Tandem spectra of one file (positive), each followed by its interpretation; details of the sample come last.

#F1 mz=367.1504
144.0809 54 C10H10N+
156.0810 41 C11H10N+
170.0601 23 C11H8NO+
184.0760 29 C12H10NO+
188.0709 44 C11H10NO2+
202.0865 36 C12H12NO2+
229.0974 66 C13H13N2O2+
230.0813 100 C13H12NO3+
247.1077 57 C13H15N2O3+
367.1503 36 C17H23N2O7+ precursor
Annotation?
Likely 1-beta-D-Glucopyranosyl-L-tryptophan, NC(Cc1cn(C2OC(CO)C(O)C(O)C2O)c2ccccc12)C(=O)O or a close isomer (C17H22N2O7, [M+H]+). Estimated probability 0.75. Eluted at 0.5 min.
Chance of each structure for C17H22N2O7 [M+H]+: Tryptophan 2-C-mannoside, NC(Cc1c(C2OC(CO)C(O)C(O)C2O)[nH]c2ccccc12)C(=O)O (0.30); O=C(O)C1Cc2c([nH]c3ccccc23)C(C(O)C(O)C(O)C(O)CO)N1 (0.12); 1-beta-D-Glucopyranosyl-L-tryptophan, NC(Cc1cn(C2OC(CO)C(O)C(O)C2O)c2ccccc12)C(=O)O (0.10); none of these (0.48)

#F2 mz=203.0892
84.0810 4
126.0550 5
138.0550 4
143.0339 4
144.1020 5
158.1177 23
171.0629 100 C6H12NaO4+
172.0662 7
184.9996 6
203.0891 38 C7H16NaO5+ precursor
Which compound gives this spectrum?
Ion C7H16NaO5+, likely [M+Na]+ of C7H16O5; structure open. A better scan would help confirm this. Estimated probability 0.90. Eluted at 0.5 min.
Chance of each structure for C7H16O5 [M+Na]+: COC(CC(O)C(O)CO)OC (in silico) (0.07); COC(OC)C(O)C(O)C(C)O (in silico) (0.04); none of these (0.89)

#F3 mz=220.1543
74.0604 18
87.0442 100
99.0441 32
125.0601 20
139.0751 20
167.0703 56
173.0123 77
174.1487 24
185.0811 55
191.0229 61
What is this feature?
Ion formula probably C10H22NO4+. A better scan would help confirm this. Much of the strong signal is not assigned to this ion. Eluted at 0.5 min.

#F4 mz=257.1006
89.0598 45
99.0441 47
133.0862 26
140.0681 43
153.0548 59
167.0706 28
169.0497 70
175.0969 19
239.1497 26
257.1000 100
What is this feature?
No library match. No formula scored well. Low-mass fragments fit 153.0548 C8H9O3+, 133.0862 C6H13O3+, 99.0441 C5H7O2+, 89.0598 C4H9O2+. Possible markers: 133.0862 (polyethylene glycol unit), 89.0598 (polyethylene glycol unit). Eluted at 0.5 min.

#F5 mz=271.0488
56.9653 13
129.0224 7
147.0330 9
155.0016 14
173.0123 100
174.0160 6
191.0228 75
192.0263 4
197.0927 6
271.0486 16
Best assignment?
Likely metal adduct ion. Estimated probability 0.67. Eluted at 0.5 min.

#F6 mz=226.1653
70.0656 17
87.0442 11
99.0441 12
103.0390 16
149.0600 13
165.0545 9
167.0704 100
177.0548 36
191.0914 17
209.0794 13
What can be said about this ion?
Ion formula probably C9H24NO5+. This spectrum alone may not be enough to confirm it. Eluted at 0.5 min.

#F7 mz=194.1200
58.0656 12 C3H8N+
87.0442 22 C4H7O2+
89.0598 100
99.0441 7 C5H7O2+
108.0808 9 C7H10N+
133.0860 27
135.0441 36 C8H7O2+
149.0123 8
164.9845 7
194.1177 92 C11H16NO2+ precursor
Best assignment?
Ion C11H16NO2+, likely [M+H]+ of C11H15NO2; structure open. Estimated probability 0.84. Eluted at 0.5 min.

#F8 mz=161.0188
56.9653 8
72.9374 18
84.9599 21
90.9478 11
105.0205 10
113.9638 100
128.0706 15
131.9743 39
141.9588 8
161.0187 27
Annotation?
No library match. No formula scored well. Eluted at 0.5 min.

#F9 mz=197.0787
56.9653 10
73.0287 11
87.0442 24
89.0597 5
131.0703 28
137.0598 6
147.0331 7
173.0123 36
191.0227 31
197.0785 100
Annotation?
Ion formula probably C8H14NaO4+. A better scan would help confirm this. Eluted at 0.5 min.

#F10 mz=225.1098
73.0288 3 C3H5O2+
87.0442 5 C4H7O2+
89.0599 4 C4H9O2+
93.0700 4 C7H9+
99.0441 3 C5H7O2+
103.0391 8 C4H7O3+
113.9638 3
165.0546 5
191.0916 9
225.1099 100 C10H18NaO4+ precursor
Identity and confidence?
Ion C10H18NaO4+, likely [M+Na]+ of C10H18O4; structure open. Estimated probability 0.80. Eluted at 0.5 min.

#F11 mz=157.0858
69.0703 31 C5H9+
97.0077 25
97.0649 100 C6H9O+
106.9920 44
111.0442 27 C6H7O2+
111.0805 88 C7H11O+
115.0754 33 C6H11O2+
125.0026 75
139.0754 69 C8H11O2+
157.0847 26 C8H13O3+ precursor
Identity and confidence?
Ion C8H13O3+, likely [M+H]+ of C8H12O3; structure open. Estimated probability 0.76. Eluted at 0.5 min.
Chance of each structure for C8H12O3 [M+H]+: 6-(2-oxopropyl)oxan-2-one, CC(=O)CC1CCCC(=O)O1 (0.04); 5-butanoyloxolan-2-one, CCCC(=O)C1CCC(=O)O1 (0.04); 3-(3-oxobutyl)oxolan-2-one, CC(=O)CCC1CCOC1=O (0.03); none of these (0.89)

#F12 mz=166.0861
84.9599 45
85.0649 5 C5H9O+
87.0442 6 C4H7O2+
102.9703 9
105.0336 13 C7H5O+
107.0855 6 C8H11+
109.0649 9 C7H9O+
120.0808 100 C8H10N+ phenylalanine immonium
121.0842 10
166.0860 6 C9H12NO2+ precursor
Best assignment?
[M+H]+ of C9H11NO2, probably Phenylalanine, NC(Cc1ccccc1)C(=O)O. Likely class: Carboxylic acids and derivatives. Estimated probability 0.90. Eluted at 0.5 min.
Chance of each structure for C9H11NO2 [M+H]+: Phenylalanine, NC(Cc1ccccc1)C(=O)O (0.90); none of these (0.10)

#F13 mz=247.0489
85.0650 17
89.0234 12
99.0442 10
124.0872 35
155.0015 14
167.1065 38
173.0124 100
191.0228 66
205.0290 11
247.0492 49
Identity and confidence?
Likely metal adduct ion. Estimated probability 0.51. Eluted at 0.5 min.

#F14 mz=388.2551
74.0968 6
89.0598 100 C4H9O2+
133.0860 61 C6H13O3+
140.0680 15
146.0603 6
163.0753 7 C10H11O2+
177.1123 16 C8H17O4+
329.0845 9
371.2278 18 C16H35O9+
372.2311 3
Best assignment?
[M+NH4]+ of C16H34O9, probably Octaethylene glycol, OCCOCCOCCOCCOCCOCCOCCOCCO. Estimated probability 0.87. Eluted at 0.5 min.
Chance of each structure for C16H34O9 [M+NH4]+: Octaethylene glycol, OCCOCCOCCOCCOCCOCCOCCOCCO (0.87); none of these (0.13)

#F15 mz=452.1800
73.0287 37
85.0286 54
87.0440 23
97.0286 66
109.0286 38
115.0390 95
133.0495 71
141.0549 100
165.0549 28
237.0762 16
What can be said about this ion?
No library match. No formula scored well. Low-mass fragments fit 141.0549 C7H9O3+, 115.0390 C5H7O3+, 109.0286 C6H5O2+, 97.0286 C5H5O2+, 87.0440 C4H7O2+, 85.0286 C4H5O2+, 73.0287 C3H5O2+. Eluted at 0.6 min.

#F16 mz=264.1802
73.0288 11 C3H5O2+
87.0442 100 C4H7O2+
95.0492 11 C6H7O+
99.0440 32 C5H7O2+
118.0497 13 C4H8NO3+
122.0713 35
165.0918 19 C10H13O2+
183.1022 39 C10H15O3+
197.0790 12
211.0965 31
What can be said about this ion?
Ion formula probably C12H26NO5+. Estimated probability 0.51. Eluted at 0.6 min.

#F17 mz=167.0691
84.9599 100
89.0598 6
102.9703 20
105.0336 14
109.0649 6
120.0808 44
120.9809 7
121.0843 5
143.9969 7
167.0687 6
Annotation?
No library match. No formula scored well. Low-mass fragments fit 109.0649 C7H9O+, 89.0598 C4H9O2+. Eluted at 0.6 min.

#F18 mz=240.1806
89.0598 57 C4H9O2+
90.0631 3
107.0703 5 C4H11O3+
133.0859 31
134.0893 2
151.0966 5 C6H15O4+
177.1122 6 C8H17O4+
195.1227 100 C8H19O5+
196.1262 11
What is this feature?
[M+NH4]+ of C10H22O5, probably 3,6,9,12-Tetraoxatetradecan-1-ol, CCOCCOCCOCCOCCO. Estimated probability 0.73. Eluted at 0.6 min.
Chance of each structure for C10H22O5 [M+NH4]+: 3,6,9,12-Tetraoxatetradecan-1-ol, CCOCCOCCOCCOCCO (0.73); none of these (0.27)

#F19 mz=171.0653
81.0701 44 C6H9+
89.0711 49
95.0493 49 C6H7O+
97.0649 27 C6H9O+
111.0441 33 C6H7O2+
111.0805 30
125.0598 95 C7H9O2+
130.9665 45
148.9772 100
153.0911 32
Which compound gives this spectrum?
Ion C8H11O4+, likely [M+H]+ of C8H10O4; structure open. Estimated probability 0.87. Eluted at 0.6 min.

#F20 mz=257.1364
84.9599 8
87.0444 10 C4H7O2+
89.0598 29 C4H9O2+
133.0861 18 C6H13O3+
140.0681 38
175.0967 11 C8H15O4+
195.1231 6 C8H19O5+
239.1258 4 C11H20NaO4+
239.1485 21
257.1360 100 C11H22NaO5+ precursor
Annotation?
Ion C11H22NaO5+, likely [M+Na]+ of C11H22O5; structure open. Another ion of the same compound would help confirm this. Estimated probability 0.77. Eluted at 0.6 min.

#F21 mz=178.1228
58.0657 19 C3H8N+
73.0287 13
89.0599 9
91.0543 10 C7H7+
119.0492 43 C8H7O+
120.0526 4
128.9508 6
146.9615 4
149.0123 13
178.1228 100 C11H16NO+ precursor
Annotation?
Tentatively trimethyl(phenacyl)azanium, C[N+](C)(C)CC(=O)c1ccccc1 or a related isomer (C11H16NO, [M]+). Estimated probability 0.51. Eluted at 0.6 min.
Chance of each structure for C11H16NO [M]+: trimethyl(phenacyl)azanium, C[N+](C)(C)CC(=O)c1ccccc1 (0.26); none of these (0.74)

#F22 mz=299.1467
81.0699 5 C6H9+
87.0442 61 C4H7O2+
89.0599 91 C4H9O2+
133.0860 51 C6H13O3+
167.0708 6
175.0967 8 C8H15O4+
177.1122 15 C8H17O4+
195.1223 5 C8H19O5+
283.1747 44
299.1460 100 C13H24NaO6+ precursor
Annotation?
Ion formula probably C13H24NaO6+. A better scan would help confirm this. Estimated probability 0.78. Eluted at 0.6 min.

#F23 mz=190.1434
81.0701 38 C6H9+
87.0442 41 C4H7O2+
95.0491 24 C6H7O+
99.0441 100 C5H7O2+
105.9633 25
116.9662 28
125.0599 49
139.9821 60
155.0700 35
167.9769 100
Best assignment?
Ion C9H20NO3+, likely [M+NH4]+ of C9H16O3; structure open. Estimated probability 0.89. Eluted at 0.6 min.

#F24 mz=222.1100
58.0657 34 C3H8N+
73.0288 93 C3H5O2+
89.0599 54
91.0544 12 C7H7+
119.0493 37 C8H7O+
133.0858 18
135.0440 12 C8H7O2+
178.1229 42 C11H16NO+
195.1228 11
222.1128 100 C12H16NO3+ precursor
What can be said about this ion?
Ion C12H16NO3+, likely [M+H]+ of C12H15NO3; structure open. Estimated probability 0.86. Eluted at 0.6 min.

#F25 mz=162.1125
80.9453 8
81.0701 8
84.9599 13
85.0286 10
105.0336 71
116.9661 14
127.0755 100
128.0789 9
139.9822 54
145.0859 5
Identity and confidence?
Ion C7H16NO3+, likely [M+NH4]+ of C7H12O3; structure open. Much of the strong signal is not assigned to this ion. Eluted at 0.7 min.

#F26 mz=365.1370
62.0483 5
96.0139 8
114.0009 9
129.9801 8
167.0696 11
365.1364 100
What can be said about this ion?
Ion formula probably C20H22NaO5+. A better scan would help confirm this. Eluted at 0.7 min.

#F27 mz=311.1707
73.0288 83 C3H5O2+
87.0443 7 C4H7O2+
89.0599 100 C4H9O2+
117.0546 5 C5H9O3+
133.0860 47 C6H13O3+
177.1125 5 C8H17O4+
180.0879 68
191.0590 19
219.0545 59
239.1488 19 C10H23O6+
Best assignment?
[M+H]+ of C13H26O8, probably O=COCCOCCOCCOCCOCCOCCO. Estimated probability 0.70. Eluted at 0.7 min.
Chance of each structure for C13H26O8 [M+H]+: O=COCCOCCOCCOCCOCCOCCO (0.70); none of these (0.30)

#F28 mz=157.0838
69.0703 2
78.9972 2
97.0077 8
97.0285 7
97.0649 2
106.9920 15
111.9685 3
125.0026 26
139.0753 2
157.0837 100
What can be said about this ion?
Ion formula probably C6H14NaO3+. Eluted at 0.7 min.

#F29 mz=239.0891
59.0496 18 C3H7O+
73.0288 13 C3H5O2+
89.0598 100 C4H9O2+
105.0336 34 C7H5O+
133.0860 45 C6H13O3+
151.0961 5 C6H15O4+
163.0755 36 C10H11O2+
177.1123 6
195.1228 47
239.0891 80 C10H16NaO5+ precursor
Best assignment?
Ion formula probably C10H16NaO5+. A better scan would help confirm this. Estimated probability 0.76. Eluted at 0.7 min.

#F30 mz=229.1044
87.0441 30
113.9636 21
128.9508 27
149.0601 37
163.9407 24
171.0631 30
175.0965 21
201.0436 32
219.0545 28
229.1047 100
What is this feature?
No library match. No formula scored well. Low-mass fragments fit 87.0441 C4H7O2+. Eluted at 0.7 min.

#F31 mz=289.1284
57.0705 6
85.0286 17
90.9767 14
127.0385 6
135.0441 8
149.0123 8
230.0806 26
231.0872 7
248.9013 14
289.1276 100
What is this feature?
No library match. No formula scored well. Low-mass fragments fit 85.0286 C4H5O2+, 57.0705 C4H9+. Eluted at 0.7 min.

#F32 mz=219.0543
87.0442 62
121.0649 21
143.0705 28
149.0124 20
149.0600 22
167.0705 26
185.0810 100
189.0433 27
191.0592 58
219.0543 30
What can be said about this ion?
Likely calcium adduct ion: CaC7H15O5+. A better scan would help confirm this. Estimated probability 0.95. Eluted at 0.7 min.

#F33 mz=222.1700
58.0656 32
73.0288 100 C3H5O2+
89.0599 60 C4H9O2+
97.0650 20 C6H9O+
119.0492 43
133.0859 21 C6H13O3+
141.0910 64 C8H13O2+
178.1227 36
186.0852 17
195.1229 15
What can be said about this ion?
Ion formula probably C10H24NO4+. Estimated probability 0.79. Eluted at 0.7 min.

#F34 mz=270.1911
87.0443 38 C4H7O2+
131.0701 4
149.0122 4
175.0967 100 C8H15O4+
176.0999 10
177.0071 11
193.1071 13 C8H17O5+
201.0431 7
219.0542 6
239.0892 6
Identity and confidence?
Ion formula probably C11H28NO6+. Estimated probability 0.51. Eluted at 0.7 min.

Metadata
Organism or sample type: Homo sapiens
Instrument: Q Exactive
Study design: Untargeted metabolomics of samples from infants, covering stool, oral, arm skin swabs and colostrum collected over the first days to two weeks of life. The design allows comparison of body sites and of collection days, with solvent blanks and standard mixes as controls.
Extract: ethanol-water (9:1)
Time: day 1
Material: feces
Method: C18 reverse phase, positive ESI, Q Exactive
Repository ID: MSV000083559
